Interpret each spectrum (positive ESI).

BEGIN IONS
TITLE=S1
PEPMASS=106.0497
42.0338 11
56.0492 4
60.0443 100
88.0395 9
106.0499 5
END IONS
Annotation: Tentatively SERINE, NC(CO)C(=O)O or a related isomer (C3H7NO3, [M+H]+). Class: Carboxylic acids and derivatives. Eluted at 0.7 min. CE 50.
Annotated peaks: 42.0338 C2H4N+ (CH2O2 + H2O lost) | 60.0443 C2H6NO+ (CH2O2 lost) | 88.0395 C3H6NO2+ (H2O lost) | 106.0499 C3H8NO3+ (precursor)
Ranked candidates for C3H7NO3 [M+H]+: SERINE, NC(CO)C(=O)O, p=42% | something else, p=58%

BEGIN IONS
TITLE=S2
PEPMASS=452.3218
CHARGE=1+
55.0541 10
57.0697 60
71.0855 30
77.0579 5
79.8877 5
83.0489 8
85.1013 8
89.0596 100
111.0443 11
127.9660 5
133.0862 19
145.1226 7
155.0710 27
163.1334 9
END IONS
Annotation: Likely Bis[2-(2-butoxyethoxy)ethyl] hexandioate, CCCCOCCOCCOC(=O)CCCCC(=O)OCCOCCOCCCC or a close isomer (C22H42O8, [M+NH4]+). Eluted at 0.7 min. CE 50.
Annotated peaks: 55.0541 C4H7+ | 57.0697 C4H9+ | 71.0855 C5H11+ | 83.0489 C5H7O+ | 85.1013 C6H13+ | 89.0596 C4H9O2+ | 111.0443 C6H7O2+ | 133.0862 C6H13O3+ | 145.1226 C8H17O2+ | 155.0710 C8H11O3+ | 163.1334 C8H19O3+
Ranked candidates for C22H42O8 [M+NH4]+: Bis[2-(2-butoxyethoxy)ethyl] hexandioate, CCCCOCCOCCOC(=O)CCCCC(=O)OCCOCCOCCCC, p=39% | something else, p=61%

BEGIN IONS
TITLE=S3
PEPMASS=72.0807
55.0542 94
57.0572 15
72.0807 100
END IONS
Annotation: Composition C4H10N+; not identified further. Possibly formed in the source. Eluted at 0.7 min. CE 50.
Annotated peaks: 55.0542 C4H7+ (NH3 lost) | 72.0807 C4H10N+ (precursor)

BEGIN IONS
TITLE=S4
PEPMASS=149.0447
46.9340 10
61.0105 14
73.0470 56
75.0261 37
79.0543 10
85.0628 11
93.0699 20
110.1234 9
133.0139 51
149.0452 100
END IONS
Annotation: Ion formula probably C5H9O5+. Possibly formed in the source. Much of the strong signal is not assigned to this ion. Eluted at 0.7 min. CE 50.

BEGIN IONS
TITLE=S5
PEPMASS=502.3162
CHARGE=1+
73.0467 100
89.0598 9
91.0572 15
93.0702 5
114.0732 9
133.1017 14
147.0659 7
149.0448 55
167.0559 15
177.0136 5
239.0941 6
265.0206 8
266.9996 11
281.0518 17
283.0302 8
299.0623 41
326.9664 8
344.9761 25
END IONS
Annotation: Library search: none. No confident formula. Low-mass fragments fit 167.0559 C6H7N4O2+, 93.0702 C7H9+, 89.0598 C4H9O2+. Eluted at 0.7 min. CE 50.

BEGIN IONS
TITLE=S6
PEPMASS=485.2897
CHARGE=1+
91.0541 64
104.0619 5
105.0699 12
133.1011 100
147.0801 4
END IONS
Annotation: [M+H]+ of C29H40O6, probably CCCc1ccc(C2OC(C(O)CO)C3OC(c4ccc(CCC)cc4)OC(CCC)C3O2)cc1. Class: Benzene and substituted derivatives. Eluted at 0.7 min. CE 50.
Annotated peaks: 91.0541 C7H7+ benzyl/tropylium | 105.0699 C8H9+ | 133.1011 C10H13+
Ranked candidates for C29H40O6 [M+H]+: CCCc1ccc(C2OC(C(O)CO)C3OC(c4ccc(CCC)cc4)OC(CCC)C3O2)cc1, p=87% | something else, p=13%

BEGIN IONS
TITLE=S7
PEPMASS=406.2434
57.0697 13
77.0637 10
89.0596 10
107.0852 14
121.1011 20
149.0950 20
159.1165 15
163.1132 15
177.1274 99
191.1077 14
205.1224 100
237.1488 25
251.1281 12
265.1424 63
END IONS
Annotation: C19H36NO8+; most likely C19H32O8 as [M+NH4]+. No structure assigned. Class: Carboxylic acids and derivatives. Eluted at 0.7 min. CE 50.
Annotated peaks: 57.0697 C4H9+ | 89.0596 C4H9O2+ | 107.0852 C8H11+ | 121.1011 C9H13+ | 149.0950 C10H13O+ | 159.1165 C12H15+ | 177.1274 C12H17O+ | 205.1224 C13H17O2+

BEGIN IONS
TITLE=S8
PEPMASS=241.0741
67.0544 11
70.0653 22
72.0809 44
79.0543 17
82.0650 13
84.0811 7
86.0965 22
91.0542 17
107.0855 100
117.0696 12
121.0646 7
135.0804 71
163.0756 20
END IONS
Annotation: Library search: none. Tentative formulas, best first: C11H14ClN2O2+ (100% of fragment height). Low-mass fragments fit 135.0804 C9H11O+, 121.0646 C8H9O+, 117.0696 C9H9+, 107.0855 C8H11+, 91.0542 C7H7+, 86.0965 C5H12N+, 84.0811 C5H10N+, 82.0650 C5H8N+, 79.0543 C6H7+, 72.0809 C4H10N+, 70.0653 C4H8N+, 67.0544 C5H7+. Eluted at 0.7 min. CE 50.

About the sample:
Mass spectrometer: Thermo Orbitrap Exploris 240
Run type: pooled QC
Run details: material: Bacterial cells
Project: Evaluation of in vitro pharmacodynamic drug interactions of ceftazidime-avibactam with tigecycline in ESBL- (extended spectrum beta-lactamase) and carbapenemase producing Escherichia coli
